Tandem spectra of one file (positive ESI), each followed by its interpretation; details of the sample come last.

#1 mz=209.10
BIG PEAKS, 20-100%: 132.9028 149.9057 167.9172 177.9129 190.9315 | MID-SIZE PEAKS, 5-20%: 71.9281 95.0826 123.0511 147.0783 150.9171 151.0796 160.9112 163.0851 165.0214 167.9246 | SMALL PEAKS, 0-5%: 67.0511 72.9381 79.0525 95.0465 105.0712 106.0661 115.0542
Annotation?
Likely inorganic or metal-containing ion. RT 445 s.

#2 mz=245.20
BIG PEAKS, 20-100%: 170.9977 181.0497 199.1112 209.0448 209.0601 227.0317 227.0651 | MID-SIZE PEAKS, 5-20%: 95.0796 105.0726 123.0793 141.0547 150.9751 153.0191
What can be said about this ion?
Likely inorganic or metal-containing ion. A better scan would help confirm this. RT 445 s.

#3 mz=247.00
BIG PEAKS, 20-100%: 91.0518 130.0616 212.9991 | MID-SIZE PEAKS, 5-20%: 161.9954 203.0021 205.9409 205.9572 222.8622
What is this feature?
Likely inorganic or metal-containing ion. A better scan would help confirm this. RT 445 s.

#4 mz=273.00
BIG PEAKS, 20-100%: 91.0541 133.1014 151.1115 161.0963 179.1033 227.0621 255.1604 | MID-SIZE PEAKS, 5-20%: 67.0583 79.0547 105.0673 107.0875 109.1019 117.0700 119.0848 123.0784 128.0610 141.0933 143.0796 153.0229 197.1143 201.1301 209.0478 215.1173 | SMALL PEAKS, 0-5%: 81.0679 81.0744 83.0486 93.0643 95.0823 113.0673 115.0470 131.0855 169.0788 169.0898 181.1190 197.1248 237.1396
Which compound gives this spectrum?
Formula: undetermined. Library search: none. RT 445 s.

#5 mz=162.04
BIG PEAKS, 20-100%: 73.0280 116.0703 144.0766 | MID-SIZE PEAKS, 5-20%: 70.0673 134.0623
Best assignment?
Small ions: 73.0280 C3H5O2+. Formula: undetermined. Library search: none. RT 446 s.

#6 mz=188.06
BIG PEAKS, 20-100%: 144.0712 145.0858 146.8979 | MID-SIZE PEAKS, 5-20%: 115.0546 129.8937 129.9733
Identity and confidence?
Likely inorganic or metal-containing ion. A better scan would help confirm this. RT 446 s.

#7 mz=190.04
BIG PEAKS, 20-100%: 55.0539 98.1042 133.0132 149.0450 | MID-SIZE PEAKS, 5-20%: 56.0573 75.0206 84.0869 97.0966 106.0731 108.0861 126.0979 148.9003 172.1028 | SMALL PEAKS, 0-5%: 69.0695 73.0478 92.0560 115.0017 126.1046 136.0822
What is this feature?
Likely inorganic or metal-containing ion. A better scan would help confirm this. The spectrum may be mixed. RT 446 s.

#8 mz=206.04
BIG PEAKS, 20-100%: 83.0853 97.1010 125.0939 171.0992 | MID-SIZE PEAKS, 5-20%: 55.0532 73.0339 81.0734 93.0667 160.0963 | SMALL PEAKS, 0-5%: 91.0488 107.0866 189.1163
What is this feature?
Likely inorganic or metal-containing ion. A better scan would help confirm this. RT 446 s.

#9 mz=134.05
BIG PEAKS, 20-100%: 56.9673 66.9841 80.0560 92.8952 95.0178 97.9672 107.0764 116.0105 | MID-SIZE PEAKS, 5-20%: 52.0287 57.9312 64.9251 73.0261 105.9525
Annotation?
Likely inorganic or metal-containing ion. A better scan would help confirm this. RT 446 s.

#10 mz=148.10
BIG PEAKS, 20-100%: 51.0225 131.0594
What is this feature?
Likely inorganic or metal-containing ion. A better scan would help confirm this. RT 446 s.

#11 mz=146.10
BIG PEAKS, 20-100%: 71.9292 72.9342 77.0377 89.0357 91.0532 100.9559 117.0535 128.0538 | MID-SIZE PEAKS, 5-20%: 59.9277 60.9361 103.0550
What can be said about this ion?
Likely inorganic or metal-containing ion. A better scan would help confirm this. RT 447 s.

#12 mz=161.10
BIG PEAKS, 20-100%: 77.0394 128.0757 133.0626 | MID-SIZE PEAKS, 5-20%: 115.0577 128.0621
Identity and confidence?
Likely inorganic or metal-containing ion. A better scan would help confirm this. RT 447 s.

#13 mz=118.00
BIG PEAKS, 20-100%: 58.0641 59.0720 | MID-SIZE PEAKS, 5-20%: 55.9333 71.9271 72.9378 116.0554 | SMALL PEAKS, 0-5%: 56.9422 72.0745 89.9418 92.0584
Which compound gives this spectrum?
Likely inorganic or metal-containing ion. A better scan would help confirm this. RT 447 s.

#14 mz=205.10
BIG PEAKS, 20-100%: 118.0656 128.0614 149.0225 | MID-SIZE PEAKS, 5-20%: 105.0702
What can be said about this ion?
Likely inorganic or metal-containing ion. A better scan would help confirm this. RT 447 s.

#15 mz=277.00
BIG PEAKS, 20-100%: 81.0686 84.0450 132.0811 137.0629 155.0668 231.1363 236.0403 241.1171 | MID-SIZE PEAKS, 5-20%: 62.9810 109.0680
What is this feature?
Likely inorganic or metal-containing ion. A better scan would help confirm this. RT 447 s.

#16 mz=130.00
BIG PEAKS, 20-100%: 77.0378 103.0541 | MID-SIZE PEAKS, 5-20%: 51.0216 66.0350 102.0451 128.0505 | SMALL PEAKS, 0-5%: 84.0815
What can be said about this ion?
Likely inorganic or metal-containing ion. A better scan would help confirm this. RT 447 s.

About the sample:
Species: Mus musculus
Acquired on: ABI Sciex 5600 TripleTOF
Genotype: Ahr heterozygous (Ahr+/-)
Material: serum
Treatment: none (chow diet)
This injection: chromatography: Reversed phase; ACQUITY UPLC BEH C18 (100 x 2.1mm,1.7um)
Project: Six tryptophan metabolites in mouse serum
